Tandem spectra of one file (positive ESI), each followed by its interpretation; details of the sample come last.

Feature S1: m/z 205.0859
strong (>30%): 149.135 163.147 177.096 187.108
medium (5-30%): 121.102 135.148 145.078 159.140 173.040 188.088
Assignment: Tentative composition C12H13O3+. A better scan would help confirm this. Some main peaks are unassigned, so the spectrum may be mixed. RT 5.4 min.

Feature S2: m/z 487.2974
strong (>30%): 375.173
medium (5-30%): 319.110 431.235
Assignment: [M+H]+ of C29H43O4P; best candidate, uncertain: CC(C)(C)c1cc2c(c(C(C)(C)C)c1)OP(=O)(O)Oc1c(cc(C(C)(C)C)cc1C(C)(C)C)C2. Class: Organic phosphoric acids and derivatives. Estimated probability 0.54. RT 5.5 min.
Annotated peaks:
319.110: C17H20O4P+
375.173: C21H28O4P+
431.235: C25H36O4P+
Candidates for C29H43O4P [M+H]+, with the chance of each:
CC(C)(C)c1cc2c(c(C(C)(C)C)c1)OP(=O)(O)Oc1c(cc(C(C)(C)C)cc1C(C)(C)C)C2, p=54%
CC(C)(C)c1ccc2c(C(C)(C)C)c1Cc1c(C(C)(C)C)ccc(c1C(C)(C)C)OP(=O)(O)O2, p=4%
COP1(=O)Oc2c(cc(C(C)(C)C)cc2C(C)(C)C)-c2cc(C(C)(C)C)cc(C(C)(C)C)c2O1, p=4%
CC(C)(C)c1cc2c(c(C(C)(C)C)c1)Cc1c(cc(C(C)(C)C)cc1C(C)(C)C)OP(=O)(O)O2, p=4%
none of these, p=34%

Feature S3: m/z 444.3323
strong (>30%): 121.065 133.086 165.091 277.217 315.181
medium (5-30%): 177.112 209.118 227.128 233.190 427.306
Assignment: Likely CC(C)(C)CC(C)(C)c1ccc(OCCOCCOCCOCCOCCO)cc1 (C24H42O6, [M+NH4]+). Class: Benzene and substituted derivatives. Estimated probability 0.71. RT 6.1 min.
Annotated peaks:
121.065: C8H9O+
165.091: C10H13O2+
209.118: C12H17O3+
227.128: C12H19O4+
233.190: C16H25O+ (piece *CCOc1ccc(C(C)(C)CC(C)(C)C)cc1)
315.181: C16H27O6+ (piece *c1ccc(OCCOCCOCCOCCOCCO)cc1)
427.306: C24H43O6+
Candidates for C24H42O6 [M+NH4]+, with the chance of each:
CC(C)(C)CC(C)(C)c1ccc(OCCOCCOCCOCCOCCO)cc1, p=71%
CCCCCC(C)(C)c1ccc(OCCOCCOCCOCCOCCO)cc1, p=4%
none of these, p=25%

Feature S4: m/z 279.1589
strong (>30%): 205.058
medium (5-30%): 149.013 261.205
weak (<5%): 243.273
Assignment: The ion is C16H23O4+. A better scan would help confirm this. Some main peaks are unassigned, so the spectrum may be mixed. RT 5.8 min.

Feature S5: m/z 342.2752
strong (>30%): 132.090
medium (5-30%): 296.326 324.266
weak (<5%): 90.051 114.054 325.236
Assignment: Likely formula C18H35N3O3 ([M+H]+, ion C18H36N3O3+). A better scan would help confirm this. Estimated probability 0.93. RT 6.1 min.
Candidates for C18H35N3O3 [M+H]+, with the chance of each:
2-[methyl-(N-tetradecanoylcarbamimidoyl)amino]acetic acid, CCCCCCCCCCCCCC(=O)N=C(N)N(C)CC(=O)O, p=20%
none of these, p=80%

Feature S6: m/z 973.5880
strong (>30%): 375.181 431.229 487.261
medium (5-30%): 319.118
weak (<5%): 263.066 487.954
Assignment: Tentative composition C58H87O8P2+. A better scan would help confirm this. Estimated probability 0.82. RT 5.9 min.
Annotated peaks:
487.261: C28H40O5P+
Candidates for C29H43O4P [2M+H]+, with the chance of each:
CC(C)(C)c1cc2c(c(C(C)(C)C)c1)OP(=O)(O)Oc1c(cc(C(C)(C)C)cc1C(C)(C)C)C2, p=30%
none of these, p=70%

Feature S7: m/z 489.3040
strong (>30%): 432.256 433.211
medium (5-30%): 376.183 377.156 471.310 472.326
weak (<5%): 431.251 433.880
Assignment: Tentative composition C29H44O4P+. The selected precursor is its M+2 isotope peak. RT 6.0 min.

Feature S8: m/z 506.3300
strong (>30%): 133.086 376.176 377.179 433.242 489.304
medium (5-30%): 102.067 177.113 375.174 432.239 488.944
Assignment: Mass differences fit NH3 to 489.304. Fragments with one fitting formula: 133.086 C6H13O3+. Possible markers: 133.086 (polyethylene glycol unit). RT 5.7 min.

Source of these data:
Acquired on: LTQ Velos ETD
Run type: pooled QC
Method: lipidomics LC-MS/MS positive mode
Title: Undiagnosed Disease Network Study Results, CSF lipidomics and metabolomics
